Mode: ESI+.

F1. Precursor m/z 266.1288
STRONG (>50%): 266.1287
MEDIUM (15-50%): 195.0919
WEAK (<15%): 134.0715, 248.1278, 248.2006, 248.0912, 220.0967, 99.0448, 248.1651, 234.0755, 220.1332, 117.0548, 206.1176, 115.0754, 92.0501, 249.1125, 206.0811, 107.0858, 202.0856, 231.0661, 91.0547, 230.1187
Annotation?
Tentative composition C16H16N3O+. The call may need more than this one scan. Estimated probability 0.74. Elutes at 4.1 min.

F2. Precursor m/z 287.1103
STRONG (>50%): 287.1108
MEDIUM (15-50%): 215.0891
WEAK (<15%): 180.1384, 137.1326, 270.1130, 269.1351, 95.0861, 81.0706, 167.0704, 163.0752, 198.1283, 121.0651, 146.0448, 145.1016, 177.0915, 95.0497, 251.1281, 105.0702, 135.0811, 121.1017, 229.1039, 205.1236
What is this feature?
Assigned ions: 215.0891 C8H16NaO5+, 167.0704 C9H11O3+, 95.0861 C7H11+, 81.0706 C6H9+. Likely formula C11H20O7 ([M+Na]+, ion C11H20NaO7+). Estimated probability 0.77. Elutes at 4.2 min.

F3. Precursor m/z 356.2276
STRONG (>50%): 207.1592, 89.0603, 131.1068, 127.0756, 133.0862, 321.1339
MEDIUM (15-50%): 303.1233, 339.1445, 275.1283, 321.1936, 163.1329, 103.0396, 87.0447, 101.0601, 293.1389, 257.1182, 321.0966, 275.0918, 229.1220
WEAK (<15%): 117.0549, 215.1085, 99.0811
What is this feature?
Fragment formulas: 207.1592 C10H23O4+, 89.0603 C4H9O2+. Likely formula C15H30O8 ([M+NH4]+, ion C15H34NO8+). Estimated probability 0.81. Elutes at 4.4 min.

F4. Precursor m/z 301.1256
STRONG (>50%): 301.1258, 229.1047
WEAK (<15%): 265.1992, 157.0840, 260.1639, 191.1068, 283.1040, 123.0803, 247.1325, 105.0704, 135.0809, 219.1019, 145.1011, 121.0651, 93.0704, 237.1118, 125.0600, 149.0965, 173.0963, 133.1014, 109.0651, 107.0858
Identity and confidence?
Formula candidates: C18H21O2S+ 0.63; C12H22NaO7+ 0.14. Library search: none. Elutes at 4.6 min.

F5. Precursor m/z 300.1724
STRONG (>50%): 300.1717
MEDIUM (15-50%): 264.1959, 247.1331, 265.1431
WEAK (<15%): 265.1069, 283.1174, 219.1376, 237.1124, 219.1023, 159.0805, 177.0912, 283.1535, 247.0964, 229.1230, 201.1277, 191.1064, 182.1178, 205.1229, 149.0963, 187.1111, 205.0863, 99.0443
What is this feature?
Mass differences fit HCl to 264.1959. Assigned ions: 264.1959 C16H26NO2+, 182.1178 C10H16NO2+, 159.0805 C11H11O+. Tentative composition C16H27ClNO2+. Estimated probability 0.60. Elutes at 4.9 min.

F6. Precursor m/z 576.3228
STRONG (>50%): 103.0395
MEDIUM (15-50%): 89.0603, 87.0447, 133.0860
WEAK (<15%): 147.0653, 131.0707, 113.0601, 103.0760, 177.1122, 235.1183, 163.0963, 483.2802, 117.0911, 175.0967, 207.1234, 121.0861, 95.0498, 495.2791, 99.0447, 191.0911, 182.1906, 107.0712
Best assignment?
Fragments: 133.0860 C6H13O3+, 103.0395 C4H7O3+, 89.0603 C4H9O2+, 87.0447 C4H7O2+. Likely formula C24H46O14 ([M+NH4]+, ion C24H50NO14+). Likely class: Carboxylic acids and derivatives. Estimated probability 0.83. Elutes at 5.0 min.
Possible structures for C24H46O14 [M+NH4]+ (probability): 0.27 COC(=O)CCOCCOCCOCCOCCOCCOCCOCCOCCOCCOCC(=O)O | 0.14 O=CCOCCOCCOCCOCCOCCOCCOCCOCCOCCOCCOCC(=O)O | 0.14 CC(=O)OCCOCCOCCOCCOCCOCCOCCOCCOCCOCCOCC(=O)O | 0.04 COC(=O)COCCOCCOCCOCCOCCOCCOCCOCCOCCOCC(=O)OC | 0.41 none of these

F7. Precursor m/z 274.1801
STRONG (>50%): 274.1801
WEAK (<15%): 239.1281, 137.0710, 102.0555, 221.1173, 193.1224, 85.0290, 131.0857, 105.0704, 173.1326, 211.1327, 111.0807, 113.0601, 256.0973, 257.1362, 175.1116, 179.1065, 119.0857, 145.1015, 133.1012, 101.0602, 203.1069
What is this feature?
Low-mass fragments fit 131.0857 C10H11+, 102.0555 C4H8NO2+, 85.0290 C4H5O2+. No formula scored well. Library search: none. Elutes at 5.0 min.

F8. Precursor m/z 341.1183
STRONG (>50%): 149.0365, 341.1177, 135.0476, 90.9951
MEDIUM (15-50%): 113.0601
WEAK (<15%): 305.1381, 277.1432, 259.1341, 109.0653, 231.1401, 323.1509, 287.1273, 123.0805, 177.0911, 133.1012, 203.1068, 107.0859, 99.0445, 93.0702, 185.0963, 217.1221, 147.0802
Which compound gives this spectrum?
Low-mass fragments fit 123.0805 C8H11O+, 113.0601 C6H9O2+, 109.0653 C7H9O+. No formula scored well. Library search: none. Elutes at 5.1 min.

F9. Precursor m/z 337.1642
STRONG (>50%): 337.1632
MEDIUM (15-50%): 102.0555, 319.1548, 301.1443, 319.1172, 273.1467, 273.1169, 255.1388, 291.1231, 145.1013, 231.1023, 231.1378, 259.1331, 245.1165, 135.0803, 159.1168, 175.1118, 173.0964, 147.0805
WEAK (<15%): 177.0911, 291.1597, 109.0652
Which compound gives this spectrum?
Mass differences fit H2O to 319.1548, 2 H2O to 301.1443, C2H6O to 291.1231, C6H10O5 to 175.1118. Fragment formulas: 319.1548 C18H23O5+, 301.1443 C18H21O4+, 255.1388 C17H19O2+. Likely formula C18H24O6 ([M+H]+, ion C18H25O6+). Estimated probability 0.91. Elutes at 5.2 min.

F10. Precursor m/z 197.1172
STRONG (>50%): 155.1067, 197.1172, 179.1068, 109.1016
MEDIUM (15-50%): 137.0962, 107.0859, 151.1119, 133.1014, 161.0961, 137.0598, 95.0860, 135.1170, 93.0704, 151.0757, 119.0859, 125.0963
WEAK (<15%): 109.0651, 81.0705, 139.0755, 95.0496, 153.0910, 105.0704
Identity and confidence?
Mass differences fit H2O to 179.1068, C2H2O to 155.1067, CH2O2 to 151.1119, C2H4O2 to 137.0962. Peaks explained: 179.1068 C11H15O2+, 155.1067 C9H15O2+, 109.1016 C8H13+. Tentatively Loliolide, CC1(C)CC(O)CC2(C)OC(=O)C=C12 (C11H16O3, [M+H]+). Estimated probability 0.54. Elutes at 5.3 min.
Possible structures for C11H16O3 [M+H]+ (probability): 0.54 Loliolide, CC1(C)CC(O)CC2(C)OC(=O)C=C12 | 0.03 2-acetyl-4,4,6-trimethylcyclohexane-1,3-dione, CC(=O)C1C(=O)C(C)CC(C)(C)C1=O | 0.43 none of these

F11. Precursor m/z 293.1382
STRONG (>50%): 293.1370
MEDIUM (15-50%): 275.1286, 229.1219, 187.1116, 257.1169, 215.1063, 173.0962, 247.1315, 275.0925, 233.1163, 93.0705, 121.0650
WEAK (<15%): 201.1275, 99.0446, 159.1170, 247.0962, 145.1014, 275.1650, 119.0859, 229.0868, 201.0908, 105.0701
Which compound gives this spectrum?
Mass differences fit H2O to 275.1286, 2 H2O to 257.1169, C2H6O to 247.0962, CH2O2 + H2O to 229.1219. Low-mass fragments fit 121.0650 C8H9O+, 99.0446 C5H7O2+, 93.0705 C7H9+. No formula scored well. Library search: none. Elutes at 5.3 min.

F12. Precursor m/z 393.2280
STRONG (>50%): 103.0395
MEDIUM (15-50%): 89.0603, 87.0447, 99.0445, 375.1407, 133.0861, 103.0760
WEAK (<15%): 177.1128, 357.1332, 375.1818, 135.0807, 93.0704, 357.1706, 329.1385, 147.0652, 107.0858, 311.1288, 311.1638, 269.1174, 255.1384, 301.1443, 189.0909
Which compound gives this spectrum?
Low-mass fragments fit 103.0395 C4H7O3+, 89.0603 C4H9O2+, 87.0447 C4H7O2+. Commonly read as 89.0603 (polyethylene glycol unit), though other structures fit. Formula candidates: C22H33O6+ 0.37. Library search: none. Elutes at 5.3 min.

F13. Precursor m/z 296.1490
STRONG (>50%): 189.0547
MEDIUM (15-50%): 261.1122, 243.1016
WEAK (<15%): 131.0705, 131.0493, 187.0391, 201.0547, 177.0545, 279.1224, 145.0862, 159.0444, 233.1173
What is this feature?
Mass differences fit H2O + NH3 to 261.1122. Assigned ions: 261.1122 C15H17O4+, 243.1016 C15H15O3+. Likely formula C15H18O5 ([M+NH4]+, ion C15H22NO5+). Elutes at 5.7 min.

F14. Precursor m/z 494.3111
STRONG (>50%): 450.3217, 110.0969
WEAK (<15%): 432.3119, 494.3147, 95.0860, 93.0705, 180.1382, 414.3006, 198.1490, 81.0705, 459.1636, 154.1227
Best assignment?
Mass differences fit CO2 to 450.3217. Peaks explained: 450.3217 C26H44NO5+, 110.0969 C7H12N+. Tentative composition C27H44NO7+. Estimated probability 0.75. Elutes at 5.9 min.

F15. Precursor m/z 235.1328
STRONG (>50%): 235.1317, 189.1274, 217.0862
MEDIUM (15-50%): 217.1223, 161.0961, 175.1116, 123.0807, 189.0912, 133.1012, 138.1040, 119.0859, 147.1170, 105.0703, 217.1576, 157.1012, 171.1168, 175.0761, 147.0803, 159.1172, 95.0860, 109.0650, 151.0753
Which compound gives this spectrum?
Mass differences fit H2O to 217.1223, CH2O2 to 189.1274, C2H6O to 189.0912, C2H4O2 to 175.1116. Low-mass fragments fit 133.1012 C10H13+, 123.0807 C8H11O+, 119.0859 C9H11+. No formula scored well. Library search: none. Elutes at 6.0 min.

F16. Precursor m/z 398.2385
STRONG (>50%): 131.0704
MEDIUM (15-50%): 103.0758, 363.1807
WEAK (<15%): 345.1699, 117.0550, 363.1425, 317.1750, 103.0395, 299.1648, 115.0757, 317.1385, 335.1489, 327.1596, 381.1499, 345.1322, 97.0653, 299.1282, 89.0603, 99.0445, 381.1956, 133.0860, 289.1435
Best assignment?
Assigned ions: 131.0704 C6H11O3+, 117.0550 C5H9O3+, 115.0757 C6H11O2+, 103.0758 C5H11O2+, 103.0395 C4H7O3+, 97.0653 C6H9O+. Tentative composition C17H36NO9+. Estimated probability 0.65. Elutes at 6.1 min.

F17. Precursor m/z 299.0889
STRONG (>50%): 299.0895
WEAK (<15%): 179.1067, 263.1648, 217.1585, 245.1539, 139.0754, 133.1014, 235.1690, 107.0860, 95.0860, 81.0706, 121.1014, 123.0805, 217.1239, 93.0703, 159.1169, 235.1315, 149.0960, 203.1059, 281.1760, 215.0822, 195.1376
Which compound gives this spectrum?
Peaks explained: 179.1067 C11H15O2+, 139.0754 C8H11O2+, 133.1014 C10H13+, 107.0860 C8H11+. Tentative composition C15H16NaO5+. Estimated probability 0.60. Elutes at 6.3 min.

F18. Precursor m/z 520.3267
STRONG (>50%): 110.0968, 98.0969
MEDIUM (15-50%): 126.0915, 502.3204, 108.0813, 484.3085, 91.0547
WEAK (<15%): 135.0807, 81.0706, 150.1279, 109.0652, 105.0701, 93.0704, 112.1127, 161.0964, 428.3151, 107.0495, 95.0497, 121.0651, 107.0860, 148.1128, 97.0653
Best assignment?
Formula candidates: C29H46NO7+ 0.68. Under C29H46NO7+: main product ions: 126.0915 C7H12NO+, 110.0968 C7H12N+, 98.0969 C6H12N+. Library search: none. Elutes at 6.4 min.

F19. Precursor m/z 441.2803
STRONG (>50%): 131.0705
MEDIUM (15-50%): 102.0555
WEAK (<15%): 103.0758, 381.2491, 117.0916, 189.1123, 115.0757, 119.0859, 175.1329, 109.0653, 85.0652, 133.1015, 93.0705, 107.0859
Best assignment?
Low-mass fragments fit 131.0705 C6H11O3+, 103.0758 C5H11O2+, 102.0555 C4H8NO2+. Formula candidates: C19H41N2O9+ 0.41. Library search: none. Elutes at 6.7 min.

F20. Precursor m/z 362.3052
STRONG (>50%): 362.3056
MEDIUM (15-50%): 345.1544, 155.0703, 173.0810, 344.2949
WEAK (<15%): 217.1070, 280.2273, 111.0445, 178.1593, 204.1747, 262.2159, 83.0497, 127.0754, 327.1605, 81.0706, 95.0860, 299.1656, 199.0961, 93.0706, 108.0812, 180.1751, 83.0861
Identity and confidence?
Mass differences fit H2O to 344.2949. Tentative composition C23H40NO2+. Elutes at 7.4 min.

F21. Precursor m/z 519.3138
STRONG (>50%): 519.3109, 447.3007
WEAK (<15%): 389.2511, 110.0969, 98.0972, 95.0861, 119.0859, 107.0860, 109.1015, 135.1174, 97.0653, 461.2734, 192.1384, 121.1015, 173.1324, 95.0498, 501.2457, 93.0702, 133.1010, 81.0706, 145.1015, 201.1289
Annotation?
Low-mass fragments fit 110.0969 C7H12N+, 98.0972 C6H12N+, 95.0861 C7H11+. No formula scored well. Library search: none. Elutes at 7.6 min.

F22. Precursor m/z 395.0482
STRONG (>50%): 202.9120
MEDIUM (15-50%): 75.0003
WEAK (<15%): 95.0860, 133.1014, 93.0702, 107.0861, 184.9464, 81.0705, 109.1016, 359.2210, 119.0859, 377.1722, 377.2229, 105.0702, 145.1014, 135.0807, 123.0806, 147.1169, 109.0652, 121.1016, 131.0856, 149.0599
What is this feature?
Low-mass fragments fit 133.1014 C10H13+, 95.0860 C7H11+, 93.0702 C7H9+. No formula scored well. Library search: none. Elutes at 9.0 min.

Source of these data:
Source given for the study: environmental samples
Instrument: Q Exactive
Study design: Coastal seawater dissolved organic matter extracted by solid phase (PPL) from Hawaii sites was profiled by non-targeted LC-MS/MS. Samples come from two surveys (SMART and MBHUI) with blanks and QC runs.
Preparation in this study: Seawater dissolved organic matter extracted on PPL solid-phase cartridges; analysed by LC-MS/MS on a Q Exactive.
Extract: PPL solid phase extraction
Material: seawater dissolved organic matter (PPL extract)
Setting: coastal survey (SMART)
Title: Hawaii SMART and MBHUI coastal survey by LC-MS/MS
